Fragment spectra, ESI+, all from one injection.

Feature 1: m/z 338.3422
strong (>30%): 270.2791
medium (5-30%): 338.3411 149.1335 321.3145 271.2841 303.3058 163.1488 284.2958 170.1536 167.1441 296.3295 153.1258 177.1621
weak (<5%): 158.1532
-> [M+H]+ of C22H43NO; a weak lead is amylamine-C17:1, CCCCCCC=CCCCCCCCCC(=O)NCCCCC or something close to it. (p = 0.52). RT = 5.9 min.
Annotated peaks: 158.1532 C9H20NO+; 163.1488 C12H19+; 170.1536 C10H20NO+; 270.2791 C17H36NO+ (C5H8 lost); 321.3145 C22H41O+ (NH3 lost); 338.3411 C22H44NO+ (precursor)

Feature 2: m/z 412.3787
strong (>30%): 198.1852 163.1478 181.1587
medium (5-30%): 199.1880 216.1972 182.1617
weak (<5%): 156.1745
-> [M+H]+ of C25H49NO3; a weak lead is 12-(tridecanoylamino)dodecanoic acid, CCCCCCCCCCCCC(=O)NCCCCCCCCCCCC(=O)O or something close to it. Class: Fatty Acyls. (p = 0.50). RT = 5.9 min.
Possible structures for C25H49NO3 [M+H]+ (probability): 0.28 12-(tridecanoylamino)dodecanoic acid, CCCCCCCCCCCCC(=O)NCCCCCCCCCCCC(=O)O; 0.08 CCCCCCCCCCCCC(=O)OC(CCCCCCCCC)CC(N)=O (in silico); 0.64 not listed
Annotated peaks: 156.1745 C10H22N+; 163.1478 C12H19+; 181.1587 C12H21O+; 198.1852 C12H24NO+

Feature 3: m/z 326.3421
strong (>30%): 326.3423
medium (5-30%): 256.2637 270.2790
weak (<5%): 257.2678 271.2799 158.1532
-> C21H44NO+; most likely C21H43NO as [M+H]+. No structure assigned. Class: Fatty Acyls. (p = 0.94). RT = 5.6 min.
Possible structures for C21H43NO [M+H]+ (probability): 0.16 amylamine-C16:0, CCCCCCCCCCCCCCCC(=O)NCCCCC; 0.10 N-(3-methylbutyl)hexadecanamide, CCCCCCCCCCCCCCCC(=O)NCCC(C)C; 0.06 CCCCCCCCCCCCCCCC(=O)NCC(C)CC (in silico); 0.68 not listed
Annotated peaks: 158.1532 C9H20NO+; 256.2637 C16H34NO+ (C5H10 lost); 270.2790 C17H36NO+ (C4H8 lost); 326.3423 C21H44NO+ (precursor)

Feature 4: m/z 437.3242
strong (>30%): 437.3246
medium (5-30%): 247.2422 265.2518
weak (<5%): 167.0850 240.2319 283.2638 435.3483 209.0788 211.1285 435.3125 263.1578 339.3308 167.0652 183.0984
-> Not annotated. RT = 5.4 min

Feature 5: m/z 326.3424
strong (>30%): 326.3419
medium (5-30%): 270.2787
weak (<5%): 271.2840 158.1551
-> [M+H]+ of C21H43NO; a weak lead is N-butylheptadecanamide, CCCCCCCCCCCCCCCCC(=O)NCCCC or something close to it. Class: Fatty Acyls. (p = 0.52). RT = 5.6 min.
Possible structures for C21H43NO [M+H]+ (probability): 0.19 N-butylheptadecanamide, CCCCCCCCCCCCCCCCC(=O)NCCCC; 0.05 N-butyl-N-methylhexadecanamide, CCCCCCCCCCCCCCCC(=O)N(C)CCCC; 0.76 not listed
Annotated peaks: 270.2787 C17H36NO+ (C4H8 lost); 326.3419 C21H44NO+ (precursor)

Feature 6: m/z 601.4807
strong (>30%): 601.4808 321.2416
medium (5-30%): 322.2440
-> C36H66NaO5+; most likely C36H66O5 as [M+Na]+. No structure assigned. (p = 0.74). RT = 6.3 min.
Possible structures for C36H66O5 [M+Na]+ (probability): 0.07 CCCCCCC(O)CC=CCCCCCCCC(=O)OC(=O)CCCCCCCC=CCC(O)CCCCCC; 0.06 12-[(12R)-12-hydroxyoctadec-9-enoyl]oxyoctadec-2-enoic acid, CCCCCCC(O)CC=CCCCCCCCC(=O)OC(CCCCCC)CCCCCCCCC=CC(=O)O; 0.87 not listed
Annotated peaks: 321.2416 C20H33O3+; 601.4808 C36H66NaO5+ (precursor)

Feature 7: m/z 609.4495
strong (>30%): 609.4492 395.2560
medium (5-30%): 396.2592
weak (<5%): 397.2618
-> Tentative composition C37H62NaO5+. This ion alone may not settle the call. (p = 0.81). RT = 6.2 min.
Annotated peaks: 395.2560 C24H36NaO3+; 609.4492 C37H62NaO5+ (precursor)

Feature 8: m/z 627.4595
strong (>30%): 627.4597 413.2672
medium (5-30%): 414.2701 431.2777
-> Tentative composition C37H64NaO6+. This ion alone may not settle the call. (p = 0.71). RT = 5.6 min.
Annotated peaks: 413.2672 C24H38NaO4+; 627.4597 C37H64NaO6+ (precursor)

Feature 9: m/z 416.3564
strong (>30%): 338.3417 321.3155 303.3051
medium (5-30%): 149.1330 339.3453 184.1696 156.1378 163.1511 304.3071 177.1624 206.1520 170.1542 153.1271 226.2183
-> Low-mass fragments fit 170.1542 C10H20NO+, 156.1378 C9H18NO+, 153.1271 C10H17O+. Tentative formulas, best first: C24H50NO2S+, score 0.09. RT = 5.8 min

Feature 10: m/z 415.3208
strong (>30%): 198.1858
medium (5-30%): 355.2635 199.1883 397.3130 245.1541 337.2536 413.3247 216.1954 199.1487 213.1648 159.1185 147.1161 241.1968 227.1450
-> The ion is C27H43O3+. This scan alone may not settle the call. Some main peaks are unassigned, so the spectrum may be mixed. RT = 6.1 min

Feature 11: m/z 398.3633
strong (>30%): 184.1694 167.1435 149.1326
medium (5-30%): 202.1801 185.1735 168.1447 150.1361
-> [M+H]+ of C24H47NO3; a weak lead is [(3R)-1-amino-1-oxotetradecan-3-yl] decanoate, CCCCCCCCCCCC(CC(N)=O)OC(=O)CCCCCCCCC or something close to it. Class: Fatty Acyls. (p = 0.51). RT = 5.6 min.
Annotated peaks: 149.1326 C11H17+; 167.1435 C11H19O+; 184.1694 C11H22NO+; 202.1801 C11H24NO2+

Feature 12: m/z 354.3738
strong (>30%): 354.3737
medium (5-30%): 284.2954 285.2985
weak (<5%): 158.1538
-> C23H48NO+; most likely C23H47NO as [M+H]+. No structure assigned. Class: Fatty Acyls. (p = 1.00). RT = 6.2 min.
Possible structures for C23H47NO [M+H]+ (probability): 0.30 amylamine-C18:0, CCCCCCCCCCCCCCCCCC(=O)NCCCCC; 0.14 N-(3-methylbutyl)octadecanamide, CCCCCCCCCCCCCCCCCC(=O)NCCC(C)C; 0.05 CCCCCNC(=O)CCCCCCCCCCCCCCC(C)C (in silico); 0.04 CCCCCCCCCCCCCCCCCC(=O)NCC(C)CC (in silico); 0.47 not listed
Annotated peaks: 158.1538 C9H20NO+; 284.2954 C18H38NO+ (C5H10 lost); 354.3737 C23H48NO+ (precursor)

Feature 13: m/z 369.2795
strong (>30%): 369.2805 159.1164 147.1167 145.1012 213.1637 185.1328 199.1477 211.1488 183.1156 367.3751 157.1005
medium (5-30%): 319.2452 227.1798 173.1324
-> C25H37O2+; most likely C25H40O4 as [M+H-2H2O]+. No structure assigned. Class: Steroids and steroid derivatives. (p = 0.83). RT = 6.3 min.
Annotated peaks: 145.1012 C11H13+; 147.1167 C11H15+; 157.1005 C12H13+; 159.1164 C12H15+; 173.1324 C13H17+; 185.1328 C14H17+; 199.1477 C15H19+; 211.1488 C16H19+; 213.1637 C16H21+; 227.1798 C17H23+; 369.2805 C25H37O2+ (precursor)

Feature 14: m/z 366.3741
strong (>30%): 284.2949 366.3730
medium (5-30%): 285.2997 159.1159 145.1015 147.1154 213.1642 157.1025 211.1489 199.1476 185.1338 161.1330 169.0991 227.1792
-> The ion is C24H48NO+. This scan alone may not settle the call. RT = 6.2 min

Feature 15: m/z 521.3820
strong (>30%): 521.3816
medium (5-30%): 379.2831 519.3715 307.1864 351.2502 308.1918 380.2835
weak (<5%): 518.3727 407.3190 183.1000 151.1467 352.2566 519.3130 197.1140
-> Tentative composition C29H54NaO6+. This scan alone may not settle the call. RT = 6.3 min

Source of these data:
Mass spectrometer: maXis
Study design: Synthetic mixtures of acyl esters were made by esterification with fatty acids of different chain lengths and analysed by LC-MS/MS to create reference MS/MS spectra. These spectra support reverse metabolomics searches of public data. No biological comparison is designed.
Material: synthetic acyl ester mixture with fatty acid C13:0
Run type: standard
Method: LC-MS/MS, maXis Q-ToF, positive mode
Study: Synthetic mixtures of acyl esters
Accession: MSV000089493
